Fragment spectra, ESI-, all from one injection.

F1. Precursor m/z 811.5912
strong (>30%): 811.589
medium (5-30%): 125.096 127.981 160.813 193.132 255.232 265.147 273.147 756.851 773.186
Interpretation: Best ion formula, uncertain: C46H83O11-. This scan alone may not settle the call. Eluted at 3.0 min. Energy setting: 35.

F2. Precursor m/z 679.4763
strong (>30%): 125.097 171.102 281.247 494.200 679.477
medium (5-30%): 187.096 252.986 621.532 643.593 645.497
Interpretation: The ion is C39H67O9-. This scan alone may not settle the call. Eluted at 3.0 min. Energy setting: 35.

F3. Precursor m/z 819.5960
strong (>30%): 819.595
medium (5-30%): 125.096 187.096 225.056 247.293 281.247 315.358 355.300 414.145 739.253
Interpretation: Best ion formula, uncertain: C48H83O10-. Eluted at 3.0 min. Energy setting: 35.
Assigned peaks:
- 819.595 C48H83O10- (precursor)
- 355.300 C25H39O-
- 281.247 C18H33O2-
- 225.056 C14H9O3-
- 187.096 C9H15O4-
- 125.096 C8H13O-

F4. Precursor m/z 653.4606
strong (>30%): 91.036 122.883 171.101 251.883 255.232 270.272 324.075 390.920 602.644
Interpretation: The ion is C37H65O9-. This scan alone may not settle the call. Much of the strong signal is not assigned to this ion. Eluted at 3.0 min. Energy setting: 35.

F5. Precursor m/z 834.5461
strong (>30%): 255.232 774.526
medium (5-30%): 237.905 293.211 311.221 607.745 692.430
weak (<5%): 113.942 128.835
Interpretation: Likely the lipid PC 34:2;O2 (C42H80NO10P, [M+HCOO]-). Estimated probability 0.87. Eluted at 3.0 min. Energy setting: 35.
Assigned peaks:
- 774.526 C41H77NO10P- loss of C2H4O2
- 311.221 C18H31O4-
- 293.211 C18H29O3-
- 255.232 C16H31O2-

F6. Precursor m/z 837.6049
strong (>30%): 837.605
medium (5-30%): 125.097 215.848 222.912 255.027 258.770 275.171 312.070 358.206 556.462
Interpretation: Best ion formula, uncertain: C48H85O11-. This scan alone may not settle the call. Eluted at 3.1 min. Energy setting: 35.

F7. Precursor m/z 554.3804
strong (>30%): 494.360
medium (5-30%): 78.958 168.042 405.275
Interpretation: A weak lead: LPC O-18:0, C26H56NO6P, [M+HCOO]-. Estimated probability 0.61. Eluted at 3.1 min. Energy setting: 35.
Assigned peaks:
- 494.360 C25H53NO6P- loss of C2H4O2
- 405.275 C21H42O5P-
- 168.042 C4H11NO4P-
- 78.958 O3P-

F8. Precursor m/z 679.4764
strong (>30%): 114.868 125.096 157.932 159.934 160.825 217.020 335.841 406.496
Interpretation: The ion is C39H67O9-. This scan alone may not settle the call. Much of the strong signal is not assigned to this ion. Eluted at 3.1 min. Energy setting: 35.

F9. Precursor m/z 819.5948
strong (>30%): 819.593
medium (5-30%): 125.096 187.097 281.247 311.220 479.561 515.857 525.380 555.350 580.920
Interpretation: Best ion formula, uncertain: C48H83O10-. Eluted at 3.1 min. Energy setting: 35.
Assigned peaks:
- 819.593 C48H83O10- (precursor)
- 555.350 C30H51O9-
- 525.380 C30H53O7-
- 311.220 C18H31O4-
- 281.247 C18H33O2-
- 187.097 C9H15O4-
- 125.096 C8H13O-

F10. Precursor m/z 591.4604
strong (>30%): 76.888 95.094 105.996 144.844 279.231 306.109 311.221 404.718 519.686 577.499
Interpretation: Best ion formula, uncertain: C36H63O6-. This scan alone may not settle the call. Much of the strong signal is not assigned to this ion. Eluted at 3.1 min. Energy setting: 35.

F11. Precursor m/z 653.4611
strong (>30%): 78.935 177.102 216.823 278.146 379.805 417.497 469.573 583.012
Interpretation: The ion is C37H65O9-. This scan alone may not settle the call. Much of the strong signal is not assigned to this ion. Eluted at 3.1 min. Energy setting: 35.

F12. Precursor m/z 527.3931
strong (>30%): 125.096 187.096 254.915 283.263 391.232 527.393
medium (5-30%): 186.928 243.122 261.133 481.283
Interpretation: Best ion formula, uncertain: C30H55O7-. Eluted at 3.1 min. Energy setting: 35.
Assigned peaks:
- 527.393 C30H55O7- (precursor)
- 283.263 C18H35O2-
- 261.133 C12H21O6-
- 243.122 C12H19O5-
- 187.096 C9H15O4-
- 125.096 C8H13O-

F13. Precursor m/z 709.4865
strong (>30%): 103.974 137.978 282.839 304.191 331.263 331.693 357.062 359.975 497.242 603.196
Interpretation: Best ion formula, uncertain: C38H70NaO10-. This ion alone may not settle the call. Much of the strong signal is not assigned to this ion. Eluted at 3.1 min. Energy setting: 35.

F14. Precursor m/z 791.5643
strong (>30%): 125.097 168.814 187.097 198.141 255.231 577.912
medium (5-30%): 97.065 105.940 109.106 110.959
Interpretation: Best ion formula, uncertain: C46H79O10-. Eluted at 3.1 min. Energy setting: 35.
Assigned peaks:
- 255.231 C16H31O2-
- 187.097 C9H15O4-
- 125.097 C8H13O-
- 97.065 C6H9O-

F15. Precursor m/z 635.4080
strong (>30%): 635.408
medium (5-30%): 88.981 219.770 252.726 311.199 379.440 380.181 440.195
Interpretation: The ion is C43H55O4-. This scan alone may not settle the call. Eluted at 3.1 min. Energy setting: 35.

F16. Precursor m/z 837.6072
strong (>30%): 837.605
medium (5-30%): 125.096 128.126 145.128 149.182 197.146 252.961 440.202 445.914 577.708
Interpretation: Best ion formula, uncertain: C48H85O11-. This scan alone may not settle the call. Eluted at 3.1 min. Energy setting: 35.

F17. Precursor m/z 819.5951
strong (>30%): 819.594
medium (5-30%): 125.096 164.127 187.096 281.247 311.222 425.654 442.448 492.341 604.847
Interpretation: Best ion formula, uncertain: C48H83O10-. Eluted at 3.1 min. Energy setting: 35.
Assigned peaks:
- 819.594 C48H83O10- (precursor)
- 311.222 C18H31O4-
- 281.247 C18H33O2-
- 187.096 C9H15O4-
- 125.096 C8H13O-

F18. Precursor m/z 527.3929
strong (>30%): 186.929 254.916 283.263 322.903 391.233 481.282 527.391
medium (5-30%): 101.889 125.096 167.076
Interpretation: The ion is C30H55O7-. This scan alone may not settle the call. Much of the strong signal is not assigned to this ion. The spectrum may be mixed. Eluted at 3.1 min. Energy setting: 35.

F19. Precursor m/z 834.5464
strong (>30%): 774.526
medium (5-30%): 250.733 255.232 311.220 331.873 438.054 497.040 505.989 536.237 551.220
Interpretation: Likely the lipid PC 34:2;O2 (C42H80NO10P, [M+HCOO]-). This scan alone may not settle the call. Estimated probability 0.82. Eluted at 3.1 min. Energy setting: 35.
Assigned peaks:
- 774.526 C41H77NO10P- loss of C2H4O2
- 551.220 C24H40O12P-
- 311.220 C18H31O4-
- 255.232 C16H31O2-

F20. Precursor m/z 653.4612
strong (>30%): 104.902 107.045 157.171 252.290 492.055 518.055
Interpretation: The ion is C37H65O9-. This scan alone may not settle the call. Much of the strong signal is not assigned to this ion. Eluted at 3.2 min. Energy setting: 35.

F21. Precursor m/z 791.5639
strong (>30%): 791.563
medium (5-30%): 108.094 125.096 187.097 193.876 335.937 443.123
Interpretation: Best ion formula, uncertain: C46H79O10-. Eluted at 3.2 min. Energy setting: 35.
Assigned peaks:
- 791.563 C46H79O10- (precursor)
- 187.097 C9H15O4-
- 125.096 C8H13O-

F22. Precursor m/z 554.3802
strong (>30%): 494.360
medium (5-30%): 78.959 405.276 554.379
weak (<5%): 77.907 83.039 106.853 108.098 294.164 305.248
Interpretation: A weak lead: LPC O-18:0, C26H56NO6P, [M+HCOO]-. Estimated probability 0.60. Eluted at 3.2 min. Energy setting: 35.
Assigned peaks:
- 554.379 C27H57NO8P- (precursor)
- 494.360 C25H53NO6P- loss of C2H4O2
- 405.276 C21H42O5P-
- 78.959 O3P-

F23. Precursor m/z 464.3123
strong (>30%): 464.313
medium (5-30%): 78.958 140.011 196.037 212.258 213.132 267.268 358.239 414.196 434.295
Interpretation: A weak lead: LPE O-18:1, C23H48NO6P, [M-H]-. Estimated probability 0.69. Eluted at 3.2 min. Energy setting: 35.
Assigned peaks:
- 464.313 C23H47NO6P- (precursor)
- 267.268 C18H35O-
- 196.037 C5H11NO5P-
- 140.011 C2H7NO4P-
- 78.958 O3P-

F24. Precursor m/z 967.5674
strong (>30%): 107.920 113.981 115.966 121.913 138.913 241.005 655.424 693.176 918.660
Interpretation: A weak lead: PI O-46:12, C55H85O12P, [M-H]-. Much of the strong signal is not assigned to this ion. The spectrum may be mixed. Eluted at 3.2 min. Energy setting: 35.

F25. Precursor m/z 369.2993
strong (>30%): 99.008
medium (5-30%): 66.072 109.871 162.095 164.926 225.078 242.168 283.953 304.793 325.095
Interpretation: Best ion formula, uncertain: C22H41O4-. Much of the strong signal is not assigned to this ion. The spectrum may be mixed. Eluted at 3.2 min. Energy setting: 35.

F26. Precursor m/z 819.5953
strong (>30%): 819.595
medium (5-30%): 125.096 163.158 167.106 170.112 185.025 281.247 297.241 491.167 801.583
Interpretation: Best ion formula, uncertain: C48H83O10-. Eluted at 3.2 min. Energy setting: 35.
Assigned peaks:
- 819.595 C48H83O10- (precursor)
- 801.583 C48H81O9- loss of H2O
- 297.241 C18H33O3-
- 281.247 C18H33O2-
- 167.106 C10H15O2-
- 125.096 C8H13O-

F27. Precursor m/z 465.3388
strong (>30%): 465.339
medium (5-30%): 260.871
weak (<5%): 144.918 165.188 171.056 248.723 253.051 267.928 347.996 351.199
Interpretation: Best ion formula, uncertain: C28H47O5-. What was isolated is the M+2 isotope of that ion. Eluted at 3.2 min. Energy setting: 35.

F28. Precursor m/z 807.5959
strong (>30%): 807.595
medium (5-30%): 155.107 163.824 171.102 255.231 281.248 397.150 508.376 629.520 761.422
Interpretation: Best ion formula, uncertain: C47H83O10-. This scan alone may not settle the call. Eluted at 3.2 min. Energy setting: 35.

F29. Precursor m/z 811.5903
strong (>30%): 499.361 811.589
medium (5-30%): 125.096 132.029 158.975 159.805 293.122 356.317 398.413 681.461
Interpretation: Best ion formula, uncertain: C46H83O11-. Eluted at 3.2 min. Energy setting: 35.
Assigned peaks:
- 811.589 C46H83O11- (precursor)
- 681.461 C38H65O10-
- 499.361 C28H51O7-
- 293.122 C12H21O8-
- 125.096 C8H13O-

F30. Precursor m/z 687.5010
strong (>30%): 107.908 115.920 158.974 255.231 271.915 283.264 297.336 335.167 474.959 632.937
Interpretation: The ion is C38H71O10-. This scan alone may not settle the call. Much of the strong signal is not assigned to this ion. Eluted at 3.2 min. Energy setting: 35.

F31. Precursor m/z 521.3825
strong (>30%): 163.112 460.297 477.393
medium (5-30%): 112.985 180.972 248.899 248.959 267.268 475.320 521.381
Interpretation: Best ion formula, uncertain: C31H53O6-. Estimated probability 0.67. Eluted at 3.2 min. Energy setting: 35.
Assigned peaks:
- 521.381 C31H53O6- (precursor)
- 477.393 C30H53O4- loss of CO2
- 267.268 C18H35O-
- 163.112 C11H15O-

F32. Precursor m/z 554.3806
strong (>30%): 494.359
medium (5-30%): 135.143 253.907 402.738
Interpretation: A weak lead: LPC O-18:0, C26H56NO6P, [M+HCOO]-. This scan alone may not settle the call. Estimated probability 0.57. The spectrum may be mixed. Eluted at 3.2 min. Energy setting: 35.
Assigned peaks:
- 494.359 C25H53NO6P- loss of C2H4O2

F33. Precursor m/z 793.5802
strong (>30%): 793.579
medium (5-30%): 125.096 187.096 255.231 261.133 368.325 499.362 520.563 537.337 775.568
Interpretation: Best ion formula, uncertain: C46H81O10-. Eluted at 3.2 min. Energy setting: 35.
Assigned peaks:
- 793.579 C46H81O10- (precursor)
- 775.568 C46H79O9- loss of H2O
- 537.337 C30H49O8-
- 499.362 C28H51O7-
- 261.133 C12H21O6-
- 255.231 C16H31O2-
- 187.096 C9H15O4-
- 125.096 C8H13O-

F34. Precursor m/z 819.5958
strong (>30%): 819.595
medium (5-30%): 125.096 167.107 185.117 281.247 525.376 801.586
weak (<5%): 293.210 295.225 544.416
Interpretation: Best ion formula, uncertain: C48H83O10-. Eluted at 3.2 min. Energy setting: 35.
Assigned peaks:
- 819.595 C48H83O10- (precursor)
- 801.586 C48H81O9- loss of H2O
- 525.376 C30H53O7-
- 295.225 C18H31O3-
- 293.210 C18H29O3-
- 281.247 C18H33O2-
- 185.117 C10H17O3-
- 167.107 C10H15O2-
- 125.096 C8H13O-

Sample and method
Organism or sample type: Homo sapiens
Mass spectrometer: Obitrap ID-X Tribrid
Material: tibial bone
Method: HILIC, negative ESI, metabolomics
Time: 2-10 days (fresh, pre-placement)
Clinical group: deceased body donor
Decomposition stage: Fresh
Project: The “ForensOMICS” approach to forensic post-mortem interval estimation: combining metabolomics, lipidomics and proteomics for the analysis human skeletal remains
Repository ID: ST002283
